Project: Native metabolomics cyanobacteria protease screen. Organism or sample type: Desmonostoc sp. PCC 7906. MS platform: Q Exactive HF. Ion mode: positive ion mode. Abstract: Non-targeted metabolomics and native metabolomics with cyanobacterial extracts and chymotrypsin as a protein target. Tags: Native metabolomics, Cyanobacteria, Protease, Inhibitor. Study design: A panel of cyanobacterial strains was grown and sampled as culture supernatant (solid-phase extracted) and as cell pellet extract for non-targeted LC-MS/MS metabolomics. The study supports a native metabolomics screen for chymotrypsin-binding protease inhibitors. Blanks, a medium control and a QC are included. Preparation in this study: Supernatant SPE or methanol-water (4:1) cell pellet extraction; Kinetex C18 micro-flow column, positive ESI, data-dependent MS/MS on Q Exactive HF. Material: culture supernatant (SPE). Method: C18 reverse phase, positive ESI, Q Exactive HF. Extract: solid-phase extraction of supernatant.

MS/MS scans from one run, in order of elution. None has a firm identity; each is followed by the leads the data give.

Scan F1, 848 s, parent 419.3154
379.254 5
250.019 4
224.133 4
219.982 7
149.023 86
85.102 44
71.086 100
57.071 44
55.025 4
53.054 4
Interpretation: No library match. Formula: undetermined. By mass alone: 149.023 C8H5O3+, 85.102 C6H13+, 71.086 C5H11+.

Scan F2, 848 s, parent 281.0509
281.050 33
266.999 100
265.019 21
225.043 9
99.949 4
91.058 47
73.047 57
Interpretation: Likely siloxane background ion. (p = 0.95)

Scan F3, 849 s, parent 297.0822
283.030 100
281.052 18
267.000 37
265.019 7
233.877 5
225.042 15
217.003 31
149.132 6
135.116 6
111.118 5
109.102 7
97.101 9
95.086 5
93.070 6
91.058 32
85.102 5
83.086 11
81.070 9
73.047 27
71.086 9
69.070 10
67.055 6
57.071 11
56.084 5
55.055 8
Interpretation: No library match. Formula: undetermined. By mass alone: 95.086 C7H11+, 93.070 C7H9+, 85.102 C6H13+, 83.086 C6H11+, 81.070 C6H9+, 71.086 C5H11+, 69.070 C5H9+, 67.055 C5H7+, 57.071 C4H9+.

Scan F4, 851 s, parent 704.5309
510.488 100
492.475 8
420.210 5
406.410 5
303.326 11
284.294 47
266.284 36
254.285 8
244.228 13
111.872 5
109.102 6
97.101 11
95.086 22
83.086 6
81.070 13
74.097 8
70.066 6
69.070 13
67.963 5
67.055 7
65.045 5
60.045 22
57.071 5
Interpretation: [M+H]+ of C38H73NO10; a weak lead is Alpha-Galactouronosylceramide II, CCCCCCCCCCCCCCCC(O)C(COC1OC(C(=O)O)C(O)C(O)C1O)NC(=O)C(O)CCCCCCCCCCCC or something close to it. Class: Sphingolipids. (p = 0.67).
Fragment ions: 510.488: C32H64NO3+; 254.285: C17H36N+; 244.228: C14H30NO2+; 109.102: C8H13+; 97.101: C7H13+; 95.086: C7H11+; 83.086: C6H11+; 81.070: C6H9+; 74.097: C4H12N+; 70.066: C4H8N+; 69.070: C5H9+; 67.055: C5H7+; 60.045: C2H6NO+; 57.071: C4H9+
Structure candidates for C38H73NO10 [M+H]+, most likely first: 67% Alpha-Galactouronosylceramide II, CCCCCCCCCCCCCCCC(O)C(COC1OC(C(=O)O)C(O)C(O)C1O)NC(=O)C(O)CCCCCCCCCCCC; 33% other

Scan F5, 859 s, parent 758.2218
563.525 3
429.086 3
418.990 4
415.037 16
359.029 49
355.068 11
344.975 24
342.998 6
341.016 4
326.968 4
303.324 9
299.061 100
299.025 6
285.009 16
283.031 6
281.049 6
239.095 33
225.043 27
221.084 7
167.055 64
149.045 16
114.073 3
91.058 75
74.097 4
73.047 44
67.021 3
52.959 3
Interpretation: Likely siloxane background ion. (p = 0.95)

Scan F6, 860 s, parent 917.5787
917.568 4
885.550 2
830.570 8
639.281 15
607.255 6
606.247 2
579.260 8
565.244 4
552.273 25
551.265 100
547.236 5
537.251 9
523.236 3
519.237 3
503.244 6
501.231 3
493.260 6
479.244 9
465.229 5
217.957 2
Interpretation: Ion formula probably C56H77N4O7+. (p = 0.68).
Fragment ions: 607.255: C35H35N4O6+; 565.244: C33H33N4O5+; 552.273: C30H38N3O7+; 551.265: C33H35N4O4+; 547.236: C33H31N4O4+; 537.251: C32H33N4O4+
Structure candidates for C56H76N4O7 [M+H]+, most likely first: 17% C=Cc1c(C)c2cc3nc(c4c5nc(cc6[nH]c(cc1[nH]2)c(C)c6CC)C(C)=C5C(=O)OC4(OC)C(=O)OC)C(CCC(=O)OCC=C(C)CCCC(C)CCCC(C)CCCC(C)C)C3C; 6% C=Cc1c2[nH]c(c1C)C=C1N=C(C(=C(O)C(=O)OC)C3=NC(=CC4=NC(=C2)C(C)=C4CC)C(C)=C3C(=O)OC)C(CCC(=O)OCC=C(C)CCCC(C)CCCC(C)CCCC(C)C)C1C; 77% other

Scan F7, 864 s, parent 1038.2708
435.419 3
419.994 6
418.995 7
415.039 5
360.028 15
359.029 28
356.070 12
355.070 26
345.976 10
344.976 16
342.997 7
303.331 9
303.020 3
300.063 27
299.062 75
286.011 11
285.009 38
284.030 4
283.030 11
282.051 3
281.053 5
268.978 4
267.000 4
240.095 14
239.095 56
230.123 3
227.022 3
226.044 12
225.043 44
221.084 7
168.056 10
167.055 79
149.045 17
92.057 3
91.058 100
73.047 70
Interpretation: Likely siloxane background ion. (p = 0.95)

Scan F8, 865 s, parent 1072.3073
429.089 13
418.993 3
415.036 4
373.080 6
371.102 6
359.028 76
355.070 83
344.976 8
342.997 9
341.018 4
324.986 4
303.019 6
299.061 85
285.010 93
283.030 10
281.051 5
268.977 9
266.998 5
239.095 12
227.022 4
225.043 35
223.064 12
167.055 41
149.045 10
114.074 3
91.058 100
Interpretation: Likely siloxane background ion. (p = 0.95)

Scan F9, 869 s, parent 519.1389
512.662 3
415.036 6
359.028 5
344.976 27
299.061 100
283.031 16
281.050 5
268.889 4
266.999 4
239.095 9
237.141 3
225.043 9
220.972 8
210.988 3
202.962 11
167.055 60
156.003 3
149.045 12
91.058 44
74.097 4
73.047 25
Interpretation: Likely siloxane background ion. (p = 0.95)

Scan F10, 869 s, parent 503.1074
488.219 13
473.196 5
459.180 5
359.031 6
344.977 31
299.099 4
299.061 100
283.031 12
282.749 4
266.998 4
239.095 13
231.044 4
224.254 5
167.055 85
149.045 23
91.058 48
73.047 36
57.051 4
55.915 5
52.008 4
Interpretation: Likely siloxane background ion. (p = 0.95)

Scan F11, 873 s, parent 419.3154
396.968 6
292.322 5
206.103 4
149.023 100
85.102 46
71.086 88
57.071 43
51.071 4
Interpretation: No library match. Candidate ion formulas, none certain: C26H43O4+ (64% of fragment height). The first would be C26H42O4 as [M+H]+. Under C26H43O4+: fragment formulas: 149.023 C8H5O3+, 85.102 C6H13+, 71.086 C5H11+, 57.071 C4H9+.

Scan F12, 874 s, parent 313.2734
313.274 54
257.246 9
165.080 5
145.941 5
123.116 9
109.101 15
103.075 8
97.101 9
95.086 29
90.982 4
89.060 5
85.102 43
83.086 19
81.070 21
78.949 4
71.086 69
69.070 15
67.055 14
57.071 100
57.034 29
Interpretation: Likely the lipid MG 16:0 (C19H38O4, [M+H-H2O]+). (p = 0.84).
Fragment ions: 313.274: C19H37O3+ precursor; 123.116: C9H15+; 109.101: C8H13+; 103.075: C5H11O2+; 97.101: C7H13+; 95.086: C7H11+; 85.102: C6H13+; 83.086: C6H11+; 81.070: C6H9+; 71.086: C5H11+; 69.070: C5H9+; 67.055: C5H7+; 57.071: C4H9+; 57.034: C3H5O+

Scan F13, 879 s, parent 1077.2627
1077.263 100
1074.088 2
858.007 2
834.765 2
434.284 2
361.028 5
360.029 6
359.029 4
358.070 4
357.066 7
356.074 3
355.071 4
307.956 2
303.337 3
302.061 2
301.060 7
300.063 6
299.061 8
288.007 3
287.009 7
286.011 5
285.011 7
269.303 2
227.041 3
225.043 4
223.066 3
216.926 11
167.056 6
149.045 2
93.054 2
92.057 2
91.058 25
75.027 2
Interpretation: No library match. Formula: undetermined. By mass alone: 149.045 C5H9O5+, 93.054 C3H9O3+.

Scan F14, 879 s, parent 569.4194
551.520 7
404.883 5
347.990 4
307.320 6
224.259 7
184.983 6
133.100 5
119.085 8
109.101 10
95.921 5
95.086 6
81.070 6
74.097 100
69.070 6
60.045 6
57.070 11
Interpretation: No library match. Formula: undetermined. By mass alone: 109.101 C8H13+, 95.086 C7H11+, 81.070 C6H9+, 74.097 C4H12N+, 69.070 C5H9+, 57.070 C4H9+.

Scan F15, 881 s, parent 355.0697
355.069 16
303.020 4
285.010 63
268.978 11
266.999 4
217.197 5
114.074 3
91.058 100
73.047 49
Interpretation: Likely siloxane background ion. (p = 0.95)

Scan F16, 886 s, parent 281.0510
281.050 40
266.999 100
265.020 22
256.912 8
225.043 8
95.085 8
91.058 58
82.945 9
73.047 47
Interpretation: Likely siloxane background ion. (p = 0.95)
